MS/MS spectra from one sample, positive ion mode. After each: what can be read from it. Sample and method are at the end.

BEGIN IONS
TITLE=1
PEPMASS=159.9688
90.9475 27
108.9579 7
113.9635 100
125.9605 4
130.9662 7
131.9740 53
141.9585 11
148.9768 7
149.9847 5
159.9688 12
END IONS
Likely inorganic or metal-containing ion. It comes off at 1.4 min.

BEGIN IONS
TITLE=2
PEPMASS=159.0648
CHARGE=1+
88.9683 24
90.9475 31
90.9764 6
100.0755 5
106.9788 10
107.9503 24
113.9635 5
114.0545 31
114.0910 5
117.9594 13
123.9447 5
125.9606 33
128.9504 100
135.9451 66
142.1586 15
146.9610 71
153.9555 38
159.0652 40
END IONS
Likely inorganic or metal-containing ion. It comes off at 1.7 min.

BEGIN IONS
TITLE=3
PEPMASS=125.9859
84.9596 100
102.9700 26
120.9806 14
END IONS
Likely calcium adduct ion: CaC3H4NO2+. It comes off at 1.6 min.

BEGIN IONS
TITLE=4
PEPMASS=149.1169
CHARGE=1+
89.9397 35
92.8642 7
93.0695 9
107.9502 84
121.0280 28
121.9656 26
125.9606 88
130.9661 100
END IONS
Ion formula probably C7H17O3+. A better scan would help confirm this. It comes off at 1.4 min.

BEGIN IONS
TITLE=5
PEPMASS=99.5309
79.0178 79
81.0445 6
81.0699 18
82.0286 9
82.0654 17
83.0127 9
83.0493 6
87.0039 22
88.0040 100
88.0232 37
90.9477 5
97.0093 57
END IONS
Formula: undetermined. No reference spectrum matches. It comes off at 1.5 min.

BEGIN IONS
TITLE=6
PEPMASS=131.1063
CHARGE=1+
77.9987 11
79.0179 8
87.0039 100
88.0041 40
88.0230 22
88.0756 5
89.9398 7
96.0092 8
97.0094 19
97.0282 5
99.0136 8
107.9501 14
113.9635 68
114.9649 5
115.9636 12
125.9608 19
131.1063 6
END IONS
Ion formula probably C7H15O2+. Some main peaks are unassigned, so the spectrum may be mixed. It comes off at 1.5 min.

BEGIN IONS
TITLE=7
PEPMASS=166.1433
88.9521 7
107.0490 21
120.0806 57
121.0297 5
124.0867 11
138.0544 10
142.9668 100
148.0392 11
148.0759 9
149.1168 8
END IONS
Ion formula probably C7H20NO3+. A better scan would help confirm this. Some main peaks are unassigned, so the spectrum may be mixed. It comes off at 1.7 min.

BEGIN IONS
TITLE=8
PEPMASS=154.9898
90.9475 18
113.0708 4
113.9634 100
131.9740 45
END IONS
Likely inorganic or metal-containing ion. It comes off at 1.6 min.

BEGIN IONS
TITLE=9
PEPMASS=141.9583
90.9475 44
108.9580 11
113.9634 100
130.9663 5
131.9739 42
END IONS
Likely inorganic or metal-containing ion. It comes off at 1.8 min.

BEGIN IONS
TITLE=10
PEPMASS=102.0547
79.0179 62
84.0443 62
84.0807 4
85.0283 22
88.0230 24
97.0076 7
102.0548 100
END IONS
C4H8NO2+; most likely C4H7NO2 as [M+H]+. No structure assigned. It comes off at 1.5 min.

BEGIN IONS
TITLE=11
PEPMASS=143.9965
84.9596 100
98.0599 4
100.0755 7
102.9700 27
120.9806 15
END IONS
Likely calcium adduct ion: CaC3H6NO3+. It comes off at 1.4 min.

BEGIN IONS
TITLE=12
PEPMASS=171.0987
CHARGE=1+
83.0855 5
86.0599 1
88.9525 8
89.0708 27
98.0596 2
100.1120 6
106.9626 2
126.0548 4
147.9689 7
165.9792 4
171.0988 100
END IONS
Ion formula probably C7H16NaO3+. Another ion of the same compound would help confirm this. It comes off at 1.5 min.

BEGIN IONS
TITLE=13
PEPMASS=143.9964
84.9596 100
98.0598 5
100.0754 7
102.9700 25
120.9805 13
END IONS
Likely calcium adduct ion: CaC3H6NO3+. It comes off at 1.7 min.

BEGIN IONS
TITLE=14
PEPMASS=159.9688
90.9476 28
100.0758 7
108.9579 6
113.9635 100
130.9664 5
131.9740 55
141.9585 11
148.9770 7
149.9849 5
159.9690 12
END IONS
Likely inorganic or metal-containing ion. It comes off at 1.7 min.

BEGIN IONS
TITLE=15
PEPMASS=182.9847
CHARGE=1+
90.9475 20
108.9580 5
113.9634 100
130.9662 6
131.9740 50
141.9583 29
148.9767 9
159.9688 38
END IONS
Likely iron adduct ion: FeC5H7N2O2+. It comes off at 1.8 min.

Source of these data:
Sample origin: Homo sapiens
MS platform: Q Exactive
Preparation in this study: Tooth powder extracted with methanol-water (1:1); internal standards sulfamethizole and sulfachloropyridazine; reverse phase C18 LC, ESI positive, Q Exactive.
Extract: methanol-water (1:1)
Method: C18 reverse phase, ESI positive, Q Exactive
Clinical group: no disease reported
Material: tooth powder
Title: phase2 1000 teeth
